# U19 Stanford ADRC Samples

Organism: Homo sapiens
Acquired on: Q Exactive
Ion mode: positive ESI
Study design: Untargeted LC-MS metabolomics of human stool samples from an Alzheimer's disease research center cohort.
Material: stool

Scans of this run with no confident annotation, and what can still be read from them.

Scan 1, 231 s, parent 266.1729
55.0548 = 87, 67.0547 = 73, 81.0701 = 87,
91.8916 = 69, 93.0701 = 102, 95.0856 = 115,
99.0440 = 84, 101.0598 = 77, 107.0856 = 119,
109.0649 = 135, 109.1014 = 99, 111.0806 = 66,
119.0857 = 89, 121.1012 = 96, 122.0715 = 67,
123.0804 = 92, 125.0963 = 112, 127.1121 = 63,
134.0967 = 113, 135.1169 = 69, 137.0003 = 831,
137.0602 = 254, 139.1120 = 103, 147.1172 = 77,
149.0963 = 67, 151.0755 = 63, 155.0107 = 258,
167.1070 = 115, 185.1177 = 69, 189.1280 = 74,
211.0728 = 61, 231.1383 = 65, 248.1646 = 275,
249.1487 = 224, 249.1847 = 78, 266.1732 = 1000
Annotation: Ion C13H25NNaO3+, likely [M+Na]+ of C13H25NO3; structure open. This ion alone may not settle the call.

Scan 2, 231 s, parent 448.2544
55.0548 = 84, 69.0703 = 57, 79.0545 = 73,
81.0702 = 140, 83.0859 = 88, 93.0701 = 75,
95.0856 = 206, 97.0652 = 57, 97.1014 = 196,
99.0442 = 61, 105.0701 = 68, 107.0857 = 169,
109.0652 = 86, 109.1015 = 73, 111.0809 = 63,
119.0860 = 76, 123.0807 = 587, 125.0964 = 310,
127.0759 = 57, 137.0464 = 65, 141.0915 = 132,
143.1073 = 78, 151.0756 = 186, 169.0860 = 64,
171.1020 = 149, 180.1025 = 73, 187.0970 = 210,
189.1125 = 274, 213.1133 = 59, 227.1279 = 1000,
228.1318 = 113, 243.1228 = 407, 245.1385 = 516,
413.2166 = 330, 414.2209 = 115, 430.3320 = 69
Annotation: Losses from the precursor: H2O + NH3 to 413.2166. Best ion formula, uncertain: C21H38NO9+.

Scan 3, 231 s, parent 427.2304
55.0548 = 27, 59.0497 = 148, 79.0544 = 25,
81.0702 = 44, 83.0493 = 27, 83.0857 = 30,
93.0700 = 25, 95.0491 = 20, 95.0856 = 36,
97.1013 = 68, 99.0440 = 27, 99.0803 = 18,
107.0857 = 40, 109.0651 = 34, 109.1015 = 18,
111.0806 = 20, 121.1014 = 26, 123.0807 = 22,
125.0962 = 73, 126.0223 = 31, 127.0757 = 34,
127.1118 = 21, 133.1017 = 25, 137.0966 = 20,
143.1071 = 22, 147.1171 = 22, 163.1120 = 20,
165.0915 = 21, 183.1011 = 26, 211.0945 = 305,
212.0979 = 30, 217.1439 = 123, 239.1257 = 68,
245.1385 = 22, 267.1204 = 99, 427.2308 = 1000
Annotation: Fragments: 267.1204 C12H20NaO5+, 217.1439 C11H21O4+, 211.0945 C9H16NaO4+, 59.0497 C3H7O+. Best ion formula, uncertain: C20H36NaO8+.

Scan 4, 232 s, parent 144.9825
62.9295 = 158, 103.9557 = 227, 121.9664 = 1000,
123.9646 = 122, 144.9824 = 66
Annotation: Likely inorganic or metal-containing ion.

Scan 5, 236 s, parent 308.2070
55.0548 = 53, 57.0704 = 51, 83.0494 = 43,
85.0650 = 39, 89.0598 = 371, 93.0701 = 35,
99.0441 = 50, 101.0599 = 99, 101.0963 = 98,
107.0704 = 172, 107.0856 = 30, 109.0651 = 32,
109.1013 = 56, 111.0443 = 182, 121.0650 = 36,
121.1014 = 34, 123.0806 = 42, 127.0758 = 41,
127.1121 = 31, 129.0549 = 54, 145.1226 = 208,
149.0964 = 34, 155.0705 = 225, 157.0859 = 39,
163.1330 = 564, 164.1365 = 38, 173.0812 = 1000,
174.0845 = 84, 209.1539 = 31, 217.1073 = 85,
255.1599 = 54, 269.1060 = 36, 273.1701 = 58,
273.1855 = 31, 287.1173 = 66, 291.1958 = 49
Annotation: Assigned ions: 163.1330 C8H19O3+, 155.0705 C8H11O3+, 145.1226 C8H17O2+, 89.0598 C4H9O2+. The ion is C14H30NO6+.

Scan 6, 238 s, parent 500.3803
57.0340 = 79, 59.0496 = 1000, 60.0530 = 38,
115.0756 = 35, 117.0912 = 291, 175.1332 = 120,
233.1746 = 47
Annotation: Main product ions: 233.1746 C12H25O4+, 175.1332 C9H19O3+, 117.0912 C6H13O2+, 59.0496 C3H7O+, 57.0340 C3H5O+. Likely PPG (8), CC(O)COC(C)COC(C)COC(C)COC(C)COC(C)COC(C)COC(C)CO (C24H50O9, [M+NH4]+). Class: Organooxygen compounds.
Candidates for C24H50O9 [M+NH4]+, with the chance of each: PPG (8), CC(O)COC(C)COC(C)COC(C)COC(C)COC(C)COC(C)COC(C)CO: 72%; CC(O)COC(C)COC(C)COC(C)COCC(C)OCC(C)OCC(C)OCC(C)O: 6%; none of these: 22%

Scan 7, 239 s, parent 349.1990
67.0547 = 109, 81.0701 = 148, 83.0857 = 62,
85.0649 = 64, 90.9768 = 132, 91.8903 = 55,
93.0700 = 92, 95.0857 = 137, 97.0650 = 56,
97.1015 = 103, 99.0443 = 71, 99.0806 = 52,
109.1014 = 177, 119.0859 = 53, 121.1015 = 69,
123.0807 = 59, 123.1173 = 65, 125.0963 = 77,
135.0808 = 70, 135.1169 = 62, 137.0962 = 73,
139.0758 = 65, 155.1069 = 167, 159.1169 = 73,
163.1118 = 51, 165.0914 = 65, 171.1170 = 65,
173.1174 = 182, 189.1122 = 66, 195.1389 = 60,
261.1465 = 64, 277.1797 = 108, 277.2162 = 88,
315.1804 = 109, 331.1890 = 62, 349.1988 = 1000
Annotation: Losses from the precursor: H2O to 331.1890. Peaks explained: 173.1174 C9H17O3+, 155.1069 C9H15O2+, 109.1014 C8H13+, 95.0857 C7H11+, 81.0701 C6H9+, 67.0547 C5H7+. Best ion formula, uncertain: C18H30NaO5+.

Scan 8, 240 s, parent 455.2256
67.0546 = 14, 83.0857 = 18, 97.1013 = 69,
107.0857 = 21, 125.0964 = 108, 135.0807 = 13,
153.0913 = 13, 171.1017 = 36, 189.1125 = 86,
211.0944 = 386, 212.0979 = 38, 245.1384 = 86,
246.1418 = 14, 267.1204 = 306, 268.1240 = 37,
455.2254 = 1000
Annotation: Assigned ions: 267.1204 C12H20NaO5+, 211.0944 C9H16NaO4+, 125.0964 C8H13O+. Best ion formula, uncertain: C21H36NaO9+.

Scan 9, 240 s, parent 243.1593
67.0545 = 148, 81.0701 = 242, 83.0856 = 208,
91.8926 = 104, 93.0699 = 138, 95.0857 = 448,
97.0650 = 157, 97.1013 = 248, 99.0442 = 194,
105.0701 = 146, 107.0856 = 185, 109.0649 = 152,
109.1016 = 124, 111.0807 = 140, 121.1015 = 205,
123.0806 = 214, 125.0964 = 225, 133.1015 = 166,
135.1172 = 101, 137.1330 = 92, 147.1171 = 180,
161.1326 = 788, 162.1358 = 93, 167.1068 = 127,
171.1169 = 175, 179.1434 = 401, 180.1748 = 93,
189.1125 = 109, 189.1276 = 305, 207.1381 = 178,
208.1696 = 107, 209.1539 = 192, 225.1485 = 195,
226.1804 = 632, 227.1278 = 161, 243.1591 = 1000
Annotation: Losses from the precursor: H2O to 225.1485, 3 H2O to 189.1276, CH2O2 + H2O to 179.1434, C6H10O4 to 97.1013. Fragments: 189.1276 C13H17O+, 179.1434 C12H19O+, 161.1326 C12H17+, 97.1013 C7H13+, 95.0857 C7H11+, 81.0701 C6H9+. Tentatively the lipid FA 13:2;O2 (C13H22O4, [M+H]+).

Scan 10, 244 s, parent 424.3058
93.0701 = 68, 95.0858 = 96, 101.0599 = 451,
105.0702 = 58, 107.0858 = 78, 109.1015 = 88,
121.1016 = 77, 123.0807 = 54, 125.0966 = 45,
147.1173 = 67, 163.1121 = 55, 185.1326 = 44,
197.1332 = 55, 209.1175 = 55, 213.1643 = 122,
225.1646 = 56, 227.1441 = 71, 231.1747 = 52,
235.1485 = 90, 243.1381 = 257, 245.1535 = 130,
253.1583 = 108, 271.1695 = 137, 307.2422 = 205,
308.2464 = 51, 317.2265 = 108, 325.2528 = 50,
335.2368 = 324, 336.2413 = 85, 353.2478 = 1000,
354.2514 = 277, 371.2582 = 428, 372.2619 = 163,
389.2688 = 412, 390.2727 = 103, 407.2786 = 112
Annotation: Losses from the precursor: NH3 to 407.2786, H2O + NH3 to 389.2688. Peaks explained: 371.2582 C24H35O3+, 353.2478 C24H33O2+, 101.0599 C5H9O2+. Ion C24H42NO5+, likely [M+NH4]+ of C24H38O5; structure open.
Candidates for C24H38O5 [M+NH4]+, with the chance of each: 3-alpha-7-beta-12-keto, CC(CCC(=O)O)C1CCC2C3C(O)CC4CC(O)CCC4(C)C3CC(=O)C12C: 30%; CC(CCC(=O)O)C1CCC2C3CC(O)C4CC(O)CCC4(C)C3CC(=O)C12C: 4%; none of these: 66%

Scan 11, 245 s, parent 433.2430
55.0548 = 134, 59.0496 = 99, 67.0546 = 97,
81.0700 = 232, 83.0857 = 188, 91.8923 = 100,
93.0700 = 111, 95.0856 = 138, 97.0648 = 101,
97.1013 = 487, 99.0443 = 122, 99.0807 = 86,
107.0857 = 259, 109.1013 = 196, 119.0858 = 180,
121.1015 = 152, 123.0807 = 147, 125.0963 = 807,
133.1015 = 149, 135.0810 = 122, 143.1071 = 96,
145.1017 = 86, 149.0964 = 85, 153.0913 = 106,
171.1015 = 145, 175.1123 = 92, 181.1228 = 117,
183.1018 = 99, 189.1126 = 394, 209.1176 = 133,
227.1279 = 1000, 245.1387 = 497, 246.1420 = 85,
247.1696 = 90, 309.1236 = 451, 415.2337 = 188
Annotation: Losses from the precursor: H2O to 415.2337. Fragments: 227.1279 C12H19O4+, 125.0963 C8H13O+. Best ion formula, uncertain: C21H37O9+.

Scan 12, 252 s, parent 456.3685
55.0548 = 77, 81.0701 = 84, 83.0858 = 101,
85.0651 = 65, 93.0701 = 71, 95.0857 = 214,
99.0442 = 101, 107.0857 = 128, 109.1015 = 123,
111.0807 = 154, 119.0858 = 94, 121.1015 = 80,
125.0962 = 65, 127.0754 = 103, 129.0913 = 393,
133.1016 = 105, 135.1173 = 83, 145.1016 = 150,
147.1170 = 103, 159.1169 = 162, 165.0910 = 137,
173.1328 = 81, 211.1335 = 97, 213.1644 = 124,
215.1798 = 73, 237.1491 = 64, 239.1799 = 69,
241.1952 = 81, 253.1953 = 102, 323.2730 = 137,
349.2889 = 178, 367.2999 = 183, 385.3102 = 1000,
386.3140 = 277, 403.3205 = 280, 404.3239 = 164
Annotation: Assigned ions: 403.3205 C26H43O3+, 385.3102 C26H41O2+, 367.2999 C26H39O+, 159.1169 C12H15+, 129.0913 C7H13O2+, 95.0857 C7H11+. [M+NH4]+ of C26H46O5; probably CC(CCC(O)CCO)C1CCC2C3C(O)CC4CC(O)CCC4(C)C3CC(O)C12C or a near isomer.
Candidates for C26H46O5 [M+NH4]+, with the chance of each: CC(O)C(O)CCC(C)C1CCC2C3C(O)CC4CC(O)CCC4(C)C3CC(O)C12C: 21%; CC(CCC(O)CCO)C1CCC2C3C(O)CC4CC(O)CCC4(C)C3CC(O)C12C: 13%; CCC(O)CCC1(C)CCC(O)C2C1CC(O)C1(C)C(C(C)CC(C)C(=O)O)CCC21: 4%; none of these: 62%

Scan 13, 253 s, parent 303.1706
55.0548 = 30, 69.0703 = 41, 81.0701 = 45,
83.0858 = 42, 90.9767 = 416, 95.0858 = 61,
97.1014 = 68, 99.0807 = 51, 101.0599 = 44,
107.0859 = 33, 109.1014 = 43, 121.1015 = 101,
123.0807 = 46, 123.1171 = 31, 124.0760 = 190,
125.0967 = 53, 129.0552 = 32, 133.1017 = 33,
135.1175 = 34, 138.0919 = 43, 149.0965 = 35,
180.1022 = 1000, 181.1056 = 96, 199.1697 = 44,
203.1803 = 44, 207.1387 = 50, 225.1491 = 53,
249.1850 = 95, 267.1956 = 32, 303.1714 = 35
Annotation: Assigned ions: 180.1022 C10H14NO2+, 125.0967 C8H13O+, 124.0760 C7H10NO+, 121.1015 C9H13+, 97.1014 C7H13+, 95.0858 C7H11+. Best ion formula, uncertain: C17H23N2O3+.

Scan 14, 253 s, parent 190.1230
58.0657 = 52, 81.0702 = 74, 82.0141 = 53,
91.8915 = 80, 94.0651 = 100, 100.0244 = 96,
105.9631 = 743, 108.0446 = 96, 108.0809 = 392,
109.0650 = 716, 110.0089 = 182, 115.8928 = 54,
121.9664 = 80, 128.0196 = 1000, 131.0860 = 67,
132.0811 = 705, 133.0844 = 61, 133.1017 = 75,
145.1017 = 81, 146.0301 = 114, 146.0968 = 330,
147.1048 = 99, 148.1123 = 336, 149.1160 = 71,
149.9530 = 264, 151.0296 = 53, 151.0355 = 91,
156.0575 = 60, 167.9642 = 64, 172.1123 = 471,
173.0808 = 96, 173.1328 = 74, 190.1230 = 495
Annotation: Losses from the precursor: H2O to 172.1123, C2H2O to 148.1123. Fragments: 172.1123 C12H14N+, 132.0811 C9H10N+, 109.0650 C7H9O+, 108.0809 C7H10N+. Ion C12H16NO+, likely [M+H]+ of C12H15NO; structure open.
Candidates for C12H15NO [M+H]+, with the chance of each: 4-(4-methylanilino)pent-3-en-2-one, CC(=O)C=C(C)Nc1ccc(C)cc1: 7%; 4-(3-methylanilino)pent-3-en-2-one, CC(=O)C=C(C)Nc1cccc(C)c1: 3%; none of these: 90%

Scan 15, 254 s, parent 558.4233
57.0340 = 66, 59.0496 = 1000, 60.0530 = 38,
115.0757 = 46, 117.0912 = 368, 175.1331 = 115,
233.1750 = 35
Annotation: Peaks explained: 175.1331 C9H19O3+, 117.0912 C6H13O2+, 115.0757 C6H11O2+, 59.0496 C3H7O+, 57.0340 C3H5O+. Likely PPG (9), CC(O)COC(C)COC(C)COC(C)COC(C)COC(C)COC(C)COC(C)COC(C)CO (C27H56O10, [M+NH4]+).
Candidates for C27H56O10 [M+NH4]+, with the chance of each: PPG (9), CC(O)COC(C)COC(C)COC(C)COC(C)COC(C)COC(C)COC(C)COC(C)CO: 89%; none of these: 11%

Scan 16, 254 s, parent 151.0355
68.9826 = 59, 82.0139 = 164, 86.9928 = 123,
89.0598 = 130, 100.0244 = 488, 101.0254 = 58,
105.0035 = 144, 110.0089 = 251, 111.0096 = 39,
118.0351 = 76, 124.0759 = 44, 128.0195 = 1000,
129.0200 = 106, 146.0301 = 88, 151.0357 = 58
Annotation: Probably not a sample metabolite as such: magnesium adduct ion, MgC5H7N2O2+.
